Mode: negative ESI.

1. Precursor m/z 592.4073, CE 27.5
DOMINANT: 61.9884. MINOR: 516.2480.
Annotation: Ranked ion formulas (unconfirmed): C30H58NO10- (score 0.83, explains 71%). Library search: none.

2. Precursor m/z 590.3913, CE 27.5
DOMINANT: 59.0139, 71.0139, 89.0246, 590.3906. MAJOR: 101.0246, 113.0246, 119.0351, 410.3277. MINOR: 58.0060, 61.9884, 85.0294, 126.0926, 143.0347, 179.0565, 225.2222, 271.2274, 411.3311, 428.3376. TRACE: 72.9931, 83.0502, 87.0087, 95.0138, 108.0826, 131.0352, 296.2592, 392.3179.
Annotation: Likely the lipid HexCer 24:1;O4 (C30H57NO10, [M-H]-).
Assigned peaks: m/z 59.0139 C2H3O2-; m/z 71.0139 C3H3O2-; m/z 72.9931 C2HO3-; m/z 85.0294 C4H5O2-; m/z 89.0246 C3H5O3-; m/z 101.0246 C4H5O3-; m/z 113.0246 C5H5O3-; m/z 119.0351 C4H7O4-; m/z 126.0926 C7H12NO-; m/z 143.0347 C6H7O4-; m/z 179.0565 C6H11O6-; m/z 225.2222 C15H29O-; m/z 271.2274 C16H31O3-; m/z 392.3179 C24H42NO3-; m/z 410.3277 C24H44NO4-; m/z 428.3376 C24H46NO5-; m/z 590.3906 precursor

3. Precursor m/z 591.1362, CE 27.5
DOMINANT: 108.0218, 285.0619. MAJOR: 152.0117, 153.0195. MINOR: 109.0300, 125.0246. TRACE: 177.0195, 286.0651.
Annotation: Ion formula probably C27H27O15-.
Assigned peaks: m/z 108.0218 C6H4O2-•; m/z 109.0300 C6H5O2-; m/z 125.0246 C6H5O3-; m/z 152.0117 C7H4O4-•; m/z 153.0195 C7H5O4-; m/z 285.0619 C12H13O8-

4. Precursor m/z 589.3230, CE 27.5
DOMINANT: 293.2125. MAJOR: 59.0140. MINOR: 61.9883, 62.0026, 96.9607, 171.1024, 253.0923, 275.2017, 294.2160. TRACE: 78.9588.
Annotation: Tentatively the lipid MGMG 19:3;O (C28H48O10, [M+HCOO]-).
Assigned peaks: m/z 59.0140 C2H3O2-; m/z 171.1024 C9H15O3-; m/z 275.2017 C18H27O2-; m/z 293.2125 C18H29O3-

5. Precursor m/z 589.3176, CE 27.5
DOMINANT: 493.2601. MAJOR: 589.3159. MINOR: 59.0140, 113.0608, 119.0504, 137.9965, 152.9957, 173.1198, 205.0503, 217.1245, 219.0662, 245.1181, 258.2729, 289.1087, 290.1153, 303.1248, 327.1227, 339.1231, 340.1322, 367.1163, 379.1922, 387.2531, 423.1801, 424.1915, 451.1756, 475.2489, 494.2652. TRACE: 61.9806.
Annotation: Small ions: 113.0608 C6H9O2-, 59.0140 C2H3O2-. No formula scored well. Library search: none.

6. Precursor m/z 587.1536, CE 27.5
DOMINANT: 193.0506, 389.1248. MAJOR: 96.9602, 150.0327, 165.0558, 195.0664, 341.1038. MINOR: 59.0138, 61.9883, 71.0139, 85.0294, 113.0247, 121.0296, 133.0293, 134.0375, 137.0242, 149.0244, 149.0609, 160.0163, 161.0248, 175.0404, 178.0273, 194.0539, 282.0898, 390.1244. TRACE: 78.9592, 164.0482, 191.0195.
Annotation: Small ions: 137.0242 C7H5O3-, 113.0247 C5H5O3-, 85.0294 C4H5O2-, 71.0139 C3H3O2-, 59.0138 C2H3O2-. Ranked ion formulas (unconfirmed): C28H31N2O8S2- (score 0.41, explains 100%). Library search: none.

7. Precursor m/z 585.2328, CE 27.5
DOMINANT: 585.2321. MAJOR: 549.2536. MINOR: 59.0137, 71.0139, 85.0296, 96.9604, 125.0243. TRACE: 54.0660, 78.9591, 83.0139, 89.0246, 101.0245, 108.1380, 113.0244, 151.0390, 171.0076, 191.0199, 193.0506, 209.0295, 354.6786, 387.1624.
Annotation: Small ions: 125.0243 C6H5O3-, 113.0244 C5H5O3-, 101.0245 C4H5O3-, 89.0246 C3H5O3-, 85.0296 C4H5O2-, 83.0139 C4H3O2-, 71.0139 C3H3O2-, 59.0137 C2H3O2-. No formula scored well. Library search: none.

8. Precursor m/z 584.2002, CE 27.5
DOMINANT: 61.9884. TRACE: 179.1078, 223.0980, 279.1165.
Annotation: No formula scored well. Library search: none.

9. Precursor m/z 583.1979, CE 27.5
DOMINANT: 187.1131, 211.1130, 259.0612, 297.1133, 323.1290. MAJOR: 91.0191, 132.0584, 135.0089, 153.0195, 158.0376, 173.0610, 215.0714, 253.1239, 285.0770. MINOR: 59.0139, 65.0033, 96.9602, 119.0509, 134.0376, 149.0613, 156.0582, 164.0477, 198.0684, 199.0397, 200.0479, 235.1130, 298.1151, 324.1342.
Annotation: Ranked ion formulas (unconfirmed): C34H31O9- (score 0.90, explains 97%). The first would be C34H32O9 as [M-H]-. Assuming C34H31O9-: main product ions: 323.1290 C20H19O4-, 297.1133 C18H17O4-, 285.0770 C16H13O5-, 259.0612 C14H11O5-, 253.1239 C17H17O2-, 235.1130 C17H15O-, 215.0714 C13H11O3-, 211.1130 C15H15O-, 199.0397 C12H7O3-, 187.1131 C13H15O-, 173.0610 C11H9O2-, 153.0195 C7H5O4-, 149.0613 C9H9O2-, 119.0509 C8H7O-, 65.0033 C4HO-, 59.0139 C2H3O2-. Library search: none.

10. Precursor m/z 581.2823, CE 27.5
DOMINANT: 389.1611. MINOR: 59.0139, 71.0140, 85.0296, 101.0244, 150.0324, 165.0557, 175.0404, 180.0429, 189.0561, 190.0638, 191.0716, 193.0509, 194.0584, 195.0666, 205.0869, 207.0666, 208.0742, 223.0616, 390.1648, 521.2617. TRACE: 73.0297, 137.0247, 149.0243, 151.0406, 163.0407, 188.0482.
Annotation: Mass differences fit C2H4O2 to 521.2617. Small ions: 101.0244 C4H5O3-, 85.0296 C4H5O2-, 71.0140 C3H3O2-, 59.0139 C2H3O2-. No formula scored well. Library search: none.

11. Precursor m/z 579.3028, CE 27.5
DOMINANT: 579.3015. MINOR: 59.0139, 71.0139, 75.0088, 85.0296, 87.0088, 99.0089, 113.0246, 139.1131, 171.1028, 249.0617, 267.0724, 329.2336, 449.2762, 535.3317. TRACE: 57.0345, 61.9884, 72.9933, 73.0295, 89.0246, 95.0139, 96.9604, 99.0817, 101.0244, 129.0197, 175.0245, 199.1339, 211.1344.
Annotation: Ion formula probably C27H47O13-.
Assigned peaks: m/z 57.0345 C3H5O-; m/z 59.0139 C2H3O2-; m/z 71.0139 C3H3O2-; m/z 72.9933 C2HO3-; m/z 73.0295 C3H5O2-; m/z 75.0088 C2H3O3-; m/z 85.0296 C4H5O2-; m/z 87.0088 C3H3O3-; m/z 89.0246 C3H5O3-; m/z 95.0139 C5H3O2-; m/z 99.0089 C4H3O3-; m/z 99.0817 C6H11O-; m/z 101.0244 C4H5O3-; m/z 113.0246 C5H5O3-; m/z 129.0197 C5H5O4-; m/z 139.1131 C9H15O-; m/z 171.1028 C9H15O3-; m/z 175.0245 C6H7O6-; m/z 199.1339 C11H19O3-; m/z 211.1344 C12H19O3-; m/z 249.0617 C9H13O8-; m/z 267.0724 C9H15O9-; m/z 329.2336 C18H33O5-; m/z 449.2762 C22H41O9-; m/z 579.3015 precursor

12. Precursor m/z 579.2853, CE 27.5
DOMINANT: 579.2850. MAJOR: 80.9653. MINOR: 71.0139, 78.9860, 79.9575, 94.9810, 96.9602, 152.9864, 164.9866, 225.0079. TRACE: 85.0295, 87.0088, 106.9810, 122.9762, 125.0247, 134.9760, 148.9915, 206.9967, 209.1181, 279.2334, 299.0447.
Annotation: Likely the lipid SQMG 18:2 (C27H48O11S, [M-H]-).
Assigned peaks: m/z 71.0139 C3H3O2-; m/z 78.9860 CH3O2S-; m/z 80.9653 HO3S-; m/z 85.0295 C4H5O2-; m/z 94.9810 CH3O3S-; m/z 96.9602 HO4S-; m/z 106.9810 C2H3O3S-; m/z 134.9760 C3H3O4S-; m/z 148.9915 C4H5O4S-; m/z 152.9864 C3H5O5S-; m/z 164.9866 C4H5O5S-; m/z 209.1181 C12H17O3-; m/z 225.0079 C6H9O7S-; m/z 579.2850 precursor

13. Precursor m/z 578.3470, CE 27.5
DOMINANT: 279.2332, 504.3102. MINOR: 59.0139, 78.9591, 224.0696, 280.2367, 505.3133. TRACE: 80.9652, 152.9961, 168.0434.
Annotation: Tentatively the lipid LPC 18:2 (C26H50NO7P, [M+CH3COO]-).
Assigned peaks: m/z 59.0139 C2H3O2-; m/z 78.9591 O3P-; m/z 224.0696 C7H15NO5P-; m/z 279.2332 C18H31O2-; m/z 504.3102 C25H47NO7P- (loss of C3H6O2)

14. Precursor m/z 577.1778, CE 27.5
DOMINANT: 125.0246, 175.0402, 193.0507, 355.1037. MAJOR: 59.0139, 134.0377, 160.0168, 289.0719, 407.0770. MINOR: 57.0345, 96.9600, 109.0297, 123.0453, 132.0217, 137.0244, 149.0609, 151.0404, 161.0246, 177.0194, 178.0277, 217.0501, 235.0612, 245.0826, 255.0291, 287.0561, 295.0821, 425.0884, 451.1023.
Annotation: Ion formula probably C24H33O16-. Class: Cinnamic acids and derivatives.
Chance of each structure for C22H30O14 [M+CH3COO]-: Arillatose B, COc1cc(C=CC(=O)OCC2OC(OC3(CO)OC(CO)C(O)C3O)C(O)C(O)C2O)ccc1O, p=7%; Sibiricose A5, COc1cc(C=CC(=O)OC2C(O)C(CO)OC2(CO)OC2OC(CO)C(O)C(O)C2O)ccc1O, p=6%; none of these, p=87%
Assigned peaks: m/z 57.0345 C3H5O-; m/z 59.0139 C2H3O2-; m/z 109.0297 C6H5O2-; m/z 123.0453 C7H7O2-; m/z 125.0246 C6H5O3-; m/z 134.0377 C8H6O2-•; m/z 137.0244 C7H5O3-; m/z 149.0609 C9H9O2-; m/z 151.0404 C8H7O3-; m/z 161.0246 C9H5O3-; m/z 175.0402 C10H7O3-; m/z 177.0194 C9H5O4-; m/z 178.0277 C9H6O4-•; m/z 193.0507 C10H9O4-; m/z 217.0501 C12H9O4-; m/z 235.0612 C12H11O5-; m/z 245.0826 C14H13O4-; m/z 287.0561 C15H11O6-; m/z 289.0719 C15H13O6-; m/z 295.0821 C14H15O7-; m/z 355.1037 C16H19O9-

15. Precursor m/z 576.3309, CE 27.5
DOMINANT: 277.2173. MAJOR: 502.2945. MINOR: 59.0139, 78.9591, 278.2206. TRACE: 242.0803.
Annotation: Ion C28H51NO9P-, likely [M+CH3COO]- of C26H48NO7P; structure open. Class: Glycerophospholipids.
Assigned peaks: m/z 59.0139 C2H3O2-; m/z 78.9591 O3P-; m/z 277.2173 C18H29O2-; m/z 502.2945 C25H45NO7P- (loss of C3H6O2)

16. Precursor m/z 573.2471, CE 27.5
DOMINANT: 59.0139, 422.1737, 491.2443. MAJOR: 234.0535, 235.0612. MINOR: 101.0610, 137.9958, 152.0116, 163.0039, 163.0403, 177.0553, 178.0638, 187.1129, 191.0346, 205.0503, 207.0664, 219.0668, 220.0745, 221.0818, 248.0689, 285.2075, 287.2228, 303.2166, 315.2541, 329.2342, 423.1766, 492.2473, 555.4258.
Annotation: Small ions: 101.0610 C5H9O2-, 59.0139 C2H3O2-. No formula scored well. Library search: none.

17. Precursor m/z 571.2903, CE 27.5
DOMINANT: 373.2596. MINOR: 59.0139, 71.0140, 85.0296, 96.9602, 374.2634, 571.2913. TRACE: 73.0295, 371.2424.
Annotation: Ion formula probably C26H48ClO11-.
Assigned peaks: m/z 59.0139 C2H3O2-; m/z 71.0140 C3H3O2-; m/z 85.0296 C4H5O2-; m/z 373.2596 C20H37O6-; m/z 571.2913 precursor

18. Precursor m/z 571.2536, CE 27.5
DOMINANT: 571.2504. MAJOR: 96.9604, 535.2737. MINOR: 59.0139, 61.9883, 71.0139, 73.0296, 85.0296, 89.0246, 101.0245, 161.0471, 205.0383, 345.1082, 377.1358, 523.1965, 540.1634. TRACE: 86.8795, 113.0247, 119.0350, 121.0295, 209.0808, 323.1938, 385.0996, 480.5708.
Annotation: Small ions: 119.0350 C4H7O4-, 113.0247 C5H5O3-, 101.0245 C4H5O3-, 89.0246 C3H5O3-, 85.0296 C4H5O2-, 73.0296 C3H5O2-, 71.0139 C3H3O2-, 59.0139 C2H3O2-. Often a marker: 89.0246 (lactate); isomers are possible. No formula scored well. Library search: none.

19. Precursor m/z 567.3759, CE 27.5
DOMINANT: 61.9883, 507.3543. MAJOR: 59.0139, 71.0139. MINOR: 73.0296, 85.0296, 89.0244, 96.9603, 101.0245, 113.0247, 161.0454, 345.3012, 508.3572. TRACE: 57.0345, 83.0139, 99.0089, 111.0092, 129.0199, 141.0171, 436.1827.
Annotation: Ion formula probably C28H55O11-.
Assigned peaks: m/z 57.0345 C3H5O-; m/z 59.0139 C2H3O2-; m/z 71.0139 C3H3O2-; m/z 73.0296 C3H5O2-; m/z 83.0139 C4H3O2-; m/z 85.0296 C4H5O2-; m/z 89.0244 C3H5O3-; m/z 99.0089 C4H3O3-; m/z 101.0245 C4H5O3-; m/z 113.0247 C5H5O3-; m/z 161.0454 C6H9O5-; m/z 345.3012 C20H41O4-; m/z 507.3543 C26H51O9- (loss of C2H4O2)

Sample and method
Study organism: Rhynchosia volubilis
Mass spectrometer: Q Exactive
Study: Reference metabolome of Rhynchosia volubilis, several tissues, redundant spectra removed
